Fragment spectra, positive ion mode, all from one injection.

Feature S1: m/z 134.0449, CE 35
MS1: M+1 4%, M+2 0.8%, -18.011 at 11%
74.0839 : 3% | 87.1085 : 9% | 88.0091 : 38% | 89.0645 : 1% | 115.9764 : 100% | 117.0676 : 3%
Tentative composition C4H8NO4+. A better scan would help confirm this. Much of the strong signal is not assigned to this ion. Elutes at 5.8 min.

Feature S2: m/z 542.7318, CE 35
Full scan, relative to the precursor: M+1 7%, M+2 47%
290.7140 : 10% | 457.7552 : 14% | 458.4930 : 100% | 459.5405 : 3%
Reads as inorganic or metal-containing ion. A better scan would help confirm this. Elutes at 5.6 min.

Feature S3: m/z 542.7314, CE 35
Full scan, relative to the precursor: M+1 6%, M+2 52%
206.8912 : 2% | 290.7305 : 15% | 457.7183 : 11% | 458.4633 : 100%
Reads as inorganic or metal-containing ion. A better scan would help confirm this. Elutes at 5.5 min.

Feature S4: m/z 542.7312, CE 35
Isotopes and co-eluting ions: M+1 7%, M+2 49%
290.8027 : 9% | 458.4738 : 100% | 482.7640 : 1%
Reads as inorganic or metal-containing ion. A better scan would help confirm this. Elutes at 5.5 min.

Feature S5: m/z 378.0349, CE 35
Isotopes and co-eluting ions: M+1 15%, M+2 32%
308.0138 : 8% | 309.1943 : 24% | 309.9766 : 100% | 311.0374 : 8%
Reads as inorganic or metal-containing ion. Elutes at 5.2 min.

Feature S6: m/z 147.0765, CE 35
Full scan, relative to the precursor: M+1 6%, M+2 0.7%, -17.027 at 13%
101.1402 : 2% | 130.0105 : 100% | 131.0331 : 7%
Tentative composition C5H11N2O3+. Another ion of the same compound would help confirm this. Much of the strong signal is not assigned to this ion. Elutes at 5.8 min.

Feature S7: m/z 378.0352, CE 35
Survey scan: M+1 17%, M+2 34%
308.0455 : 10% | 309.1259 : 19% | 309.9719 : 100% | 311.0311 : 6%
Reads as inorganic or metal-containing ion. A better scan would help confirm this. Elutes at 5.2 min.

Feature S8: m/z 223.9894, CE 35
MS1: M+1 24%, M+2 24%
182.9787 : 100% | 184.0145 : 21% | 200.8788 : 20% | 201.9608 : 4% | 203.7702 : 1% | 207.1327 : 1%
Reads as inorganic or metal-containing ion. Elutes at 5.1 min.

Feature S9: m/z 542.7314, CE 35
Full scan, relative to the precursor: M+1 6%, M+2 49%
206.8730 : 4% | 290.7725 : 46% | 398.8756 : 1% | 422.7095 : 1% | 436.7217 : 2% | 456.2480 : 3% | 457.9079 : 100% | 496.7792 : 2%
Reads as inorganic or metal-containing ion. Elutes at 5.5 min.

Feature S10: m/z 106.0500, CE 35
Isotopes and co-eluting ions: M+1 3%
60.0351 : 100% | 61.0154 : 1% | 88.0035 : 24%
Tentative composition C3H8NO3+. A better scan would help confirm this. Much of the strong signal is not assigned to this ion. Elutes at 5.8 min.

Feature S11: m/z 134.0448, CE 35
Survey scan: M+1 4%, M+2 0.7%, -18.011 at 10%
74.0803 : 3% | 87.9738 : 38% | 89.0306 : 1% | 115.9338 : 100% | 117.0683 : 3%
Tentative composition C4H8NO4+. A better scan would help confirm this. Much of the strong signal is not assigned to this ion. Elutes at 5.8 min.

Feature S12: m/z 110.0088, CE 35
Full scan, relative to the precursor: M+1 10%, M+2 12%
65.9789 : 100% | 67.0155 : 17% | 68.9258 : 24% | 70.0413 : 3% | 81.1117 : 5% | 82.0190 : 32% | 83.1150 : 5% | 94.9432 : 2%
Reads as inorganic or metal-containing ion. A better scan would help confirm this. Elutes at 5.2 min.

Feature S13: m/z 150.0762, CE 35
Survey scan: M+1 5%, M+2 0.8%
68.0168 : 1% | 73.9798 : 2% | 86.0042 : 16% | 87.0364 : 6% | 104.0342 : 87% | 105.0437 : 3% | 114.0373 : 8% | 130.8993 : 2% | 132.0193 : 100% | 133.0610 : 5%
Precursor loses C2H6O to 104.0342. Tentative composition C5H12NO4+. Much of the strong signal is not assigned to this ion. Elutes at 5.8 min.

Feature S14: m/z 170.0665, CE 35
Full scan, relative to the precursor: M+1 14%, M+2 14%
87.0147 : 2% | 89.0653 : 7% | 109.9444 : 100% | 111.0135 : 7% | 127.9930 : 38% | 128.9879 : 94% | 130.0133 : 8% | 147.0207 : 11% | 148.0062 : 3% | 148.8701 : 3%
Reads as magnesium adduct ion (MgC7H11N2Na+). A better scan would help confirm this. Elutes at 5.1 min.

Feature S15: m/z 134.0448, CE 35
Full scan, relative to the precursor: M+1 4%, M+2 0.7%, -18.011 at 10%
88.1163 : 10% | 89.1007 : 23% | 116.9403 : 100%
Tentative composition C4H8NO4+. A better scan would help confirm this. Much of the strong signal is not assigned to this ion. Elutes at 5.8 min.

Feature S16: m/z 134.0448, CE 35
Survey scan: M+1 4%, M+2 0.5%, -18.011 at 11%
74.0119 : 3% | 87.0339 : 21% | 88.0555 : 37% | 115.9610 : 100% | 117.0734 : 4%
Tentative composition C4H8NO4+. A better scan would help confirm this. Much of the strong signal is not assigned to this ion. Elutes at 5.7 min.

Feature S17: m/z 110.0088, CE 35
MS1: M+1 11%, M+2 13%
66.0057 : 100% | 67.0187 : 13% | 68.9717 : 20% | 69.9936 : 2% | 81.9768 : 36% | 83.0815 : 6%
Reads as inorganic or metal-containing ion. A better scan would help confirm this. Elutes at 5.2 min.

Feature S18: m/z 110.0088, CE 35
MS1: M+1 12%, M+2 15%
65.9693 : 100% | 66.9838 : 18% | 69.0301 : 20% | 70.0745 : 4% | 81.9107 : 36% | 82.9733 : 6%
Reads as inorganic or metal-containing ion. Elutes at 5.2 min.

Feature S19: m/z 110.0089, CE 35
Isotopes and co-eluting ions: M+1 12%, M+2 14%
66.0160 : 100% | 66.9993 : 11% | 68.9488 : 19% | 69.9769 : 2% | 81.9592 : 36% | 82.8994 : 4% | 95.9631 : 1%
Reads as inorganic or metal-containing ion. A better scan would help confirm this. Elutes at 5.1 min.

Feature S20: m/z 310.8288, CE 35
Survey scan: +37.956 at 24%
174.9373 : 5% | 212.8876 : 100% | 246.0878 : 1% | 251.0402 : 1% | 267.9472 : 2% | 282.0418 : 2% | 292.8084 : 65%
Reads as inorganic or metal-containing ion. Elutes at 5.7 min.

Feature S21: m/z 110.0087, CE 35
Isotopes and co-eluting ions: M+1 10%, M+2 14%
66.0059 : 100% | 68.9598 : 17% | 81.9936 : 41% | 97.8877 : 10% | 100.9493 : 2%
Reads as inorganic or metal-containing ion. A better scan would help confirm this. Elutes at 5.3 min.

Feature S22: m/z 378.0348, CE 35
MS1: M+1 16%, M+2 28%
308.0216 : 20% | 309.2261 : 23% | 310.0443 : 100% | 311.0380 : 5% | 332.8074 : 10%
Reads as inorganic or metal-containing ion. A better scan would help confirm this. Elutes at 5.3 min.

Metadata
Listed for the study as a whole: Jatropha curcas, blank sample
Acquired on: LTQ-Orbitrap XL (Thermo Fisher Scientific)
Sample metadata: dev stage: stage 2; organism: Jatropha curcas; isolate: KDRI2022_SE15_JC0002; tissue: fruit
Title: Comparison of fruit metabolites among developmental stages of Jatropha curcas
